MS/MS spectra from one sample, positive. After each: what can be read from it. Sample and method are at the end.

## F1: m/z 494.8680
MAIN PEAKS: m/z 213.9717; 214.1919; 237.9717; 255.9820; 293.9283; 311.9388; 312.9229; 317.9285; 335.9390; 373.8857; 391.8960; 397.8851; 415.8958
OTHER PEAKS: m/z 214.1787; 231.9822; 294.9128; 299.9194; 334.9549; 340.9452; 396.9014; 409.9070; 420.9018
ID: Reads as inorganic or metal-containing ion. Eluted at 14.7 min. Collision energy 35.

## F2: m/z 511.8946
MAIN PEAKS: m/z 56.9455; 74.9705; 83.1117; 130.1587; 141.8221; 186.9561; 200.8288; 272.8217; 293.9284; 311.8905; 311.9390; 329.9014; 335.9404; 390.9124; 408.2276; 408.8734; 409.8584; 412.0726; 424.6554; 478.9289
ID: Reads as inorganic or metal-containing ion. Eluted at 14.7 min. Collision energy 35.

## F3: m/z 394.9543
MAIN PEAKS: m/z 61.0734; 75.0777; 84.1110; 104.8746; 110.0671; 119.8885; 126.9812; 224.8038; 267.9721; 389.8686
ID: Reads as inorganic or metal-containing ion. Eluted at 14.7 min. Collision energy 35.

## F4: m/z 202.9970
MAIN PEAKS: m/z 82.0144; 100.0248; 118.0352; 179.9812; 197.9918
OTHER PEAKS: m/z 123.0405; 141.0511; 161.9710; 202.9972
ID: Likely magnesium adduct ion: MgC4H7N2O4S+. Eluted at 14.7 min. Collision energy 35.

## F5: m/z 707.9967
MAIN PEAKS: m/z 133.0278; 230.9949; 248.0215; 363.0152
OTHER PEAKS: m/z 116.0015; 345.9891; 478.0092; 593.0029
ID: Unknown. Eluted at 14.7 min. Collision energy 35.

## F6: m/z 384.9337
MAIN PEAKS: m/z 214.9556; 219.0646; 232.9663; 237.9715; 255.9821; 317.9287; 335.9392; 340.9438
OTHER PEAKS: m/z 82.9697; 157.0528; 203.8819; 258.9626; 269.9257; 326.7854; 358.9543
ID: Reads as inorganic or metal-containing ion. Eluted at 14.8 min. Collision energy 35.

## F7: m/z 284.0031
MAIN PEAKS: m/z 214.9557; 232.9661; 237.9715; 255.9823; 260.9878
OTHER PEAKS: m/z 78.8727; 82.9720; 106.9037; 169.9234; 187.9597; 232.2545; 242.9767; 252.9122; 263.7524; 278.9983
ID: Reads as inorganic or metal-containing ion. Eluted at 14.8 min. Collision energy 35.

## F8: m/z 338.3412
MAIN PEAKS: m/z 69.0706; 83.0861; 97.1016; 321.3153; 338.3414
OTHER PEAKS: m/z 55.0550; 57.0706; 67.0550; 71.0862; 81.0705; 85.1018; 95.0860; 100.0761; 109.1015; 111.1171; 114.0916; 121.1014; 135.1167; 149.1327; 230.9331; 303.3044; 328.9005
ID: C22H44NO+; most likely C22H43NO as [M+H]+. No structure assigned. Likely class: Fatty Acyls. Eluted at 14.9 min. Collision energy 35.
Assigned peaks: 55.0550 C4H7+ | 57.0706 C4H9+ | 67.0550 C5H7+ | 69.0706 C5H9+ | 71.0862 C5H11+ | 81.0705 C6H9+ | 83.0861 C6H11+ | 85.1018 C6H13+ | 95.0860 C7H11+ | 97.1016 C7H13+ | 100.0761 C5H10NO+ | 109.1015 C8H13+ | 111.1171 C8H15+ | 114.0916 C6H12NO+ | 121.1014 C9H13+ | 135.1167 C10H15+ | 149.1327 C11H17+ | 321.3153 C22H41O+ | 338.3414 precursor

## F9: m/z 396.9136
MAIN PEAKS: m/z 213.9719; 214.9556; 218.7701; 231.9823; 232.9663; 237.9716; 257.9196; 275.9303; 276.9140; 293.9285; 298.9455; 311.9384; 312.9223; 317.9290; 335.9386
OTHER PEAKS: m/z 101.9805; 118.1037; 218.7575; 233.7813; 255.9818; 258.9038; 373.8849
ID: Reads as inorganic or metal-containing ion. Eluted at 14.9 min. Collision energy 35.

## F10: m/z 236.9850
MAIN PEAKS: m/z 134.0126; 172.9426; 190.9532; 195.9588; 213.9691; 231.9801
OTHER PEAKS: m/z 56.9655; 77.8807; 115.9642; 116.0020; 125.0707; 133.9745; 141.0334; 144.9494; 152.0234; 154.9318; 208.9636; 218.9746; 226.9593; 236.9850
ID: Reads as inorganic or metal-containing ion. Eluted at 14.9 min. Collision energy 35.

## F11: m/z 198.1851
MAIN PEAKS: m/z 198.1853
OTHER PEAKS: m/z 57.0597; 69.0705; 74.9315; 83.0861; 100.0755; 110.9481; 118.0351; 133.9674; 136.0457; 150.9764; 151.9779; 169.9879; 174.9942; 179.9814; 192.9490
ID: Best ion formula, uncertain: C12H24NO+. Eluted at 14.9 min. Collision energy 35.

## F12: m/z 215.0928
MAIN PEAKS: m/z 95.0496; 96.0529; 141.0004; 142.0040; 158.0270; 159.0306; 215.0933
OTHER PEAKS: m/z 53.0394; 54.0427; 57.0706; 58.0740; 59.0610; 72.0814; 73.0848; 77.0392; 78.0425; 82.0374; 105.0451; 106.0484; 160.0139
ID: Losses from the precursor: C4H8 to 159.0306. By mass alone: 105.0451 C6H5N2+, 95.0496 C6H7O+. Eluted at 14.9 min. Collision energy 35.

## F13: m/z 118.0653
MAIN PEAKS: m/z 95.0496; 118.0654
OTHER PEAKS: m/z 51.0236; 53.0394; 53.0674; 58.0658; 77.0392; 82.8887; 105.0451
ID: Best ion formula, uncertain: C8H8N+. Eluted at 14.9 min. Collision energy 35.

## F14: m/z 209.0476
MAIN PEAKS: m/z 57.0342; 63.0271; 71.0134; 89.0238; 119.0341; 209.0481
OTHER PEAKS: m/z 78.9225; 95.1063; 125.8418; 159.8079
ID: Best ion formula, uncertain: C7H13O5S+. Eluted at 15.0 min. Collision energy 35.
Ranked candidates for C7H13O5S [M]+: C[S+](C)CC(C(=O)O)C(O)C(=O)O (in silico), p=9% | C[S+](C)CC(O)C(O)C(=O)C(=O)O (in silico), p=7% | other, p=84%
Assigned peaks: 57.0342 C3H5O+ | 63.0271 C2H7S+ | 71.0134 C3H3O2+ | 89.0238 C3H5O3+ | 119.0341 C4H7O4+ | 209.0481 precursor

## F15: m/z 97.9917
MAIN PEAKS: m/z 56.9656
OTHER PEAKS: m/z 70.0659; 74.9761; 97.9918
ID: Reads as inorganic or metal-containing ion. Eluted at 15.0 min. Collision energy 35.

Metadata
MS platform: Q Exactive
Method: HILIC positive mode DDA
Treatment: 13C7,15N-labelled homarine
Setting: Puget Sound seawater, 8 m depth, summer
Time: 48 hours
Material: marine particulate matter on filter
Dose: 90 nM
Latitude and longitude as deposited: 48.15 N, 123.01 W
Dataset: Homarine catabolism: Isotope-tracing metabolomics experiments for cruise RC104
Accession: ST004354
